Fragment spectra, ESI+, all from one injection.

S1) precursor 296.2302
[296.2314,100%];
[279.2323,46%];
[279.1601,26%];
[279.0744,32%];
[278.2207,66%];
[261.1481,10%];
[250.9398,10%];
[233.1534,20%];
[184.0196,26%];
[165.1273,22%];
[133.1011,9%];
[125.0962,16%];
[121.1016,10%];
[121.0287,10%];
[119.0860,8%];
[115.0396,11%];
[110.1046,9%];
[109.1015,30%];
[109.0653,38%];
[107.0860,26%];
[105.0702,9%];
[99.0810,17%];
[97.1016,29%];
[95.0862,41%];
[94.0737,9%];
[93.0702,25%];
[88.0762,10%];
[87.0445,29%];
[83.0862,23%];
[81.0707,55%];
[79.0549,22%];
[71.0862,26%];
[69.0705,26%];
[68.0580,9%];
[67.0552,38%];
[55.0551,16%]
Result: Ion formula probably C18H31O3+. The selected precursor is its M+1 isotope peak. tR 18.1 min.

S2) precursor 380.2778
[380.2786,100%] C20H39NNaO4+ precursor;
[362.2710,1%];
[362.2298,1%];
[309.1852,1%];
[250.1779,1%] C13H25NNaO2+;
[153.1960,1%];
[120.0657,5%] C4H10NO3+;
[119.0861,1%] C9H11+;
[113.8565,1%];
[109.0652,1%] C7H9O+;
[107.0863,1%] C8H11+;
[106.0502,3%] C3H8NO3+;
[102.0554,2%] C4H8NO2+;
[95.0861,2%] C7H11+;
[93.0707,2%] C7H9+;
[90.0558,1%] C3H8NO2+;
[81.0706,2%] C6H9+;
[79.0546,1%] C6H7+;
[74.0607,1%] C3H8NO+;
[60.0452,1%] C2H6NO+;
[56.0503,1%] C3H6N+;
[52.9335,1%]
Result: Tentatively the lipid NAE 18:1;O2 (C20H39NO4, [M+Na]+). This ion alone may not settle the call. tR 18.3 min.

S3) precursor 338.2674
[338.2682,100%] C18H37NNaO3+ precursor;
[329.0632,2%];
[321.2048,3%];
[321.1689,2%];
[305.2516,2%];
[292.2281,7%];
[189.2417,2%];
[186.9348,2%];
[158.9237,2%];
[149.1325,2%] C11H17+;
[145.1857,2%];
[133.1019,2%] C10H13+;
[131.0856,2%] C10H11+;
[123.0806,2%] C8H11O+;
[121.1017,2%] C9H13+;
[111.0800,2%] C7H11O+;
[109.1294,2%];
[109.1016,8%] C8H13+;
[107.0862,2%] C8H11+;
[105.0704,3%] C8H9+;
[101.0606,3%] C5H9O2+;
[95.0860,12%] C7H11+;
[93.0703,3%] C7H9+;
[90.0555,20%] C3H8NO2+;
[87.0448,16%] C4H7O2+;
[85.0658,2%] C5H9O+;
[81.0705,12%] C6H9+;
[79.0546,3%] C6H7+;
[69.0706,3%] C5H9+;
[67.0549,3%] C5H7+;
[59.0500,3%] C3H7O+;
[55.0548,2%] C4H7+
Result: Ion formula probably C18H37NNaO3+. This ion alone may not settle the call. tR 18.4 min.

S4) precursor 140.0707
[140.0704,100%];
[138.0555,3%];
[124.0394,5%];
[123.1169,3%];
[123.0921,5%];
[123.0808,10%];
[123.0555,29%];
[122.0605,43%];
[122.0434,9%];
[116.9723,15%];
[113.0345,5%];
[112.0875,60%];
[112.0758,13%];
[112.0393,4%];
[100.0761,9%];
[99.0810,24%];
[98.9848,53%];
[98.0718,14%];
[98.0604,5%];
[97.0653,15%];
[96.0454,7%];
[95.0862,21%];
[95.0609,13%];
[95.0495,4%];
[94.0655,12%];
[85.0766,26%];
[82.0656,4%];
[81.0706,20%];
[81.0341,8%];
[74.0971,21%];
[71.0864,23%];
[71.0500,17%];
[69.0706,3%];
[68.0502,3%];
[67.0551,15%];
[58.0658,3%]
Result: The ion is C7H10NO2+. tR 18.3 min.

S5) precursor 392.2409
[392.2414,100%] C20H35NNaO5+ precursor;
[374.2313,16%] C20H33NNaO4+;
[351.2149,3%] C18H32NaO5+;
[333.2033,2%];
[317.2105,3%] C18H30NaO3+;
[282.0410,2%];
[275.8801,2%];
[174.1856,2%] C10H24NO+;
[167.0335,2%];
[150.0269,16%];
[149.0236,33%] C8H5O3+;
[112.0683,1%];
[107.0861,2%] C8H11+;
[104.0510,1%];
[91.0547,2%] C7H7+;
[81.0706,2%] C6H9+;
[71.0861,6%] C5H11+;
[57.0706,2%] C4H9+;
[57.0074,1%]
Result: Ion formula probably C20H35NNaO5+. This ion alone may not settle the call. tR 17.9 min.

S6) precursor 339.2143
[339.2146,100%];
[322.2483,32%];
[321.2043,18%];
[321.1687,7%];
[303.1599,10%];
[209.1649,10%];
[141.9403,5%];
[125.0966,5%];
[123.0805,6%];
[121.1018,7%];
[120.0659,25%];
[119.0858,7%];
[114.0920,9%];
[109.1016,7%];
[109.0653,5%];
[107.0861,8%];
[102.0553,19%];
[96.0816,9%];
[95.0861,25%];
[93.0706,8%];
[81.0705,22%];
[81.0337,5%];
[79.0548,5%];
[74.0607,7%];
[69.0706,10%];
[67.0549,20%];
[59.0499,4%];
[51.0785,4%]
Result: Neutral losses: H2O to 321.2043. Low-mass fragments fit 125.0966 C8H13O+, 123.0805 C8H11O+, 121.1018 C9H13+, 120.0659 C4H10NO3+, 119.0858 C9H11+, 114.0920 C6H12NO+, 109.1016 C8H13+, 109.0653 C7H9O+, 107.0861 C8H11+, 102.0553 C4H8NO2+, 96.0816 C6H10N+, 95.0861 C7H11+, 93.0706 C7H9+, 81.0705 C6H9+, 81.0337 C5H5O+, 79.0548 C6H7+, 74.0607 C3H8NO+, 69.0706 C5H9+, 67.0549 C5H7+. tR 17.8 min.

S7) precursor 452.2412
[452.2415,100%] C22H39KNO6+ precursor;
[314.7772,3%];
[100.1124,2%] C6H14N+;
[73.0654,12%] C4H9O+;
[69.0702,2%] C5H9+;
[62.9874,2%];
[55.0548,2%] C4H7+;
[54.9592,2%] KO+
Result: Ion C22H39KNO6+, likely [M+K]+ of C22H39NO6; structure open. This ion alone may not settle the call. tR 18.2 min.

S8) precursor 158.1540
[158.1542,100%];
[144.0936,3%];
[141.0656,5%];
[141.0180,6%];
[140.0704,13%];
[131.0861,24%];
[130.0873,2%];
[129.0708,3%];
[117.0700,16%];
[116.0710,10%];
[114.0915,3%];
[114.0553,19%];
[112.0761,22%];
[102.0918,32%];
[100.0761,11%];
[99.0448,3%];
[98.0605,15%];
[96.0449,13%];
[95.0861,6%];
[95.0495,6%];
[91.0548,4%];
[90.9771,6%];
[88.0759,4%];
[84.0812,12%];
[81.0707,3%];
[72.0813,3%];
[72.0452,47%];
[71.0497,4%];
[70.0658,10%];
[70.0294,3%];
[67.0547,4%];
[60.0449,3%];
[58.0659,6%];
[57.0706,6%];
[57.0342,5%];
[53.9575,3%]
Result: Ion C9H20NO+, likely [M+H]+ of C9H19NO; structure open. tR 18.4 min.

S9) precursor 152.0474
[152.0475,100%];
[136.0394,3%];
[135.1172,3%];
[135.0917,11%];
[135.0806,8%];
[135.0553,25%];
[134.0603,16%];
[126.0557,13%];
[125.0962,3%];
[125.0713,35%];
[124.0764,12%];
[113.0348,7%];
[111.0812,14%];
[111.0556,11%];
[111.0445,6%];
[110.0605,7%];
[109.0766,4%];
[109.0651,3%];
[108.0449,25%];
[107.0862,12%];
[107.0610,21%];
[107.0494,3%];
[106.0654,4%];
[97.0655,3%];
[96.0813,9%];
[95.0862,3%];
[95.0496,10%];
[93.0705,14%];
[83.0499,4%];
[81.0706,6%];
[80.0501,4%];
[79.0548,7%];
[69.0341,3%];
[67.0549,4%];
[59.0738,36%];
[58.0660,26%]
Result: Low-mass fragments fit 111.0445 C6H7O2+, 108.0449 C6H6NO+, 107.0494 C7H7O+, 95.0496 C6H7O+, 83.0499 C5H7O+, 80.0501 C5H6N+, 79.0548 C6H7+, 69.0341 C4H5O+. tR 18.2 min.

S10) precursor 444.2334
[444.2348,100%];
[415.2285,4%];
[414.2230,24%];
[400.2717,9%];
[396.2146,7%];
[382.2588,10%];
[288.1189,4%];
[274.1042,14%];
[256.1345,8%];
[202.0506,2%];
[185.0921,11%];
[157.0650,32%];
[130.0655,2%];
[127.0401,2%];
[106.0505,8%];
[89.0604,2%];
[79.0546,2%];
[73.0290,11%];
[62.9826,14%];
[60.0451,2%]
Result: Neutral losses: CH2O to 414.2230. Low-mass fragments fit 157.0650 C11H9O+, 130.0655 C9H8N+, 106.0505 C3H8NO3+, 89.0604 C4H9O2+, 79.0546 C6H7+, 73.0290 C3H5O2+. tR 18.1 min.

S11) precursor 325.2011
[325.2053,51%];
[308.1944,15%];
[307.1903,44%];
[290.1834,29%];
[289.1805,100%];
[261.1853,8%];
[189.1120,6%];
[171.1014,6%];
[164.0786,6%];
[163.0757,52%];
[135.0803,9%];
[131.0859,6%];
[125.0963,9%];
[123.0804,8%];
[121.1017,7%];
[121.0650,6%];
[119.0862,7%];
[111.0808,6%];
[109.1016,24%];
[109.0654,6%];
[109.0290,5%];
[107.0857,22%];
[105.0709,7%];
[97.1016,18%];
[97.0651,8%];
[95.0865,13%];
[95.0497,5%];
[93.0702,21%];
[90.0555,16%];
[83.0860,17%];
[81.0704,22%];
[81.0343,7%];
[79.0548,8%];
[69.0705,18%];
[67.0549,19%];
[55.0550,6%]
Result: Neutral losses: H2O to 307.1903, 2 H2O to 289.1805. Low-mass fragments fit 131.0859 C10H11+, 125.0963 C8H13O+, 121.1017 C9H13+, 121.0650 C8H9O+, 119.0862 C9H11+, 111.0808 C7H11O+, 109.1016 C8H13+, 109.0654 C7H9O+, 109.0290 C6H5O2+, 107.0857 C8H11+, 97.1016 C7H13+, 97.0651 C6H9O+, 95.0497 C6H7O+, 93.0702 C7H9+, 90.0555 C3H8NO2+, 83.0860 C6H11+, 81.0704 C6H9+, 81.0343 C5H5O+, 79.0548 C6H7+, 69.0705 C5H9+, 67.0549 C5H7+. tR 18.2 min.

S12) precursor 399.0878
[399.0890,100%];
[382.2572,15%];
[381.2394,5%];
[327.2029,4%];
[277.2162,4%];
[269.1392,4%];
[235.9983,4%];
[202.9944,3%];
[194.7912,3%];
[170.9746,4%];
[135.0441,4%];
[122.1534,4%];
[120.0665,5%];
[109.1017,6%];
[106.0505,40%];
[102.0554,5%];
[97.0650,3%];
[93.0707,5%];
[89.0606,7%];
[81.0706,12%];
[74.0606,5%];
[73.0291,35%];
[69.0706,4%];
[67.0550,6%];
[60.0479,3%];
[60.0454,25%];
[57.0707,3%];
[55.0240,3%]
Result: Low-mass fragments fit 109.1017 C8H13+, 106.0505 C3H8NO3+, 102.0554 C4H8NO2+, 97.0650 C6H9O+, 93.0707 C7H9+, 81.0706 C6H9+, 74.0606 C3H8NO+, 73.0291 C3H5O2+, 69.0706 C5H9+, 67.0550 C5H7+. tR 18.0 min.

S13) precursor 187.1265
[187.1265,43%] C9H19N2S+ precursor;
[170.0816,20%];
[169.0983,4%];
[160.0965,2%];
[160.0756,7%];
[159.1166,2%];
[159.0672,2%];
[146.0814,4%];
[145.1010,4%];
[145.0686,2%];
[142.0864,4%];
[132.0813,3%];
[129.0702,8%];
[128.0712,12%];
[127.0394,3%];
[126.0552,2%];
[124.0758,2%];
[123.0637,3%];
[111.0443,2%];
[110.0605,4%];
[109.0764,8%] C6H9N2+;
[101.0600,2%];
[100.0764,3%];
[97.0288,2%];
[89.0254,3%];
[88.0222,100%] C3H6NS+;
[87.0448,3%];
[85.0290,8%];
[84.0896,3%];
[83.0863,28%] C6H11+;
[81.0703,2%];
[81.0342,29%];
[80.0501,7%] C5H6N+;
[72.0451,4%];
[69.0342,8%];
[55.0551,6%] C4H7+
Result: [M+H]+ of C9H18N2S; a weak lead is 3-cyclohexyl-1,1-dimethylthiourea, CN(C)C(=S)NC1CCCCC1 or something close to it. tR 17.9 min.
Ranked candidates for C9H18N2S [M+H]+: 3-cyclohexyl-1,1-dimethylthiourea, CN(C)C(=S)NC1CCCCC1, p=0.34; none of these, p=0.66

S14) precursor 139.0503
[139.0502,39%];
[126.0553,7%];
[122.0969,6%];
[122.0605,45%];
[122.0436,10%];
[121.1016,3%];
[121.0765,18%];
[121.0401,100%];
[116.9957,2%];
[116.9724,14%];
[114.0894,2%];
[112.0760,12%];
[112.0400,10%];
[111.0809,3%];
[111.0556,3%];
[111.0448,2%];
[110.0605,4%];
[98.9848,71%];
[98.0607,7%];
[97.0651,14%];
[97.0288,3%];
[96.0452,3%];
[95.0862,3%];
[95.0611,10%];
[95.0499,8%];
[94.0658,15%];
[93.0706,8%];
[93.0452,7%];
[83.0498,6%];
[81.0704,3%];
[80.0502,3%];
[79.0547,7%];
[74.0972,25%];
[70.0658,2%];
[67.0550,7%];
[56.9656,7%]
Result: Ion formula probably C6H7N2O2+. This spectrum alone may not be enough to confirm it. tR 18.3 min.

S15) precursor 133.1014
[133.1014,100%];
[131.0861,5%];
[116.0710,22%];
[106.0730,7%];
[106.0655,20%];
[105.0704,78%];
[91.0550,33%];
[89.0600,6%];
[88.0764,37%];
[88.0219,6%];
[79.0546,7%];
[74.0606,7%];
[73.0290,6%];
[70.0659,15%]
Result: Neutral losses: C2H4 to 105.0704, C3H6 to 91.0550. Low-mass fragments fit 131.0861 C10H11+, 105.0704 C8H9+, 91.0550 C7H7+, 79.0546 C6H7+. tR 18.1 min.

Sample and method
Organism or sample type: Cyrtopodium glutiniferum
MS platform: Q Exactive Plus
Preparation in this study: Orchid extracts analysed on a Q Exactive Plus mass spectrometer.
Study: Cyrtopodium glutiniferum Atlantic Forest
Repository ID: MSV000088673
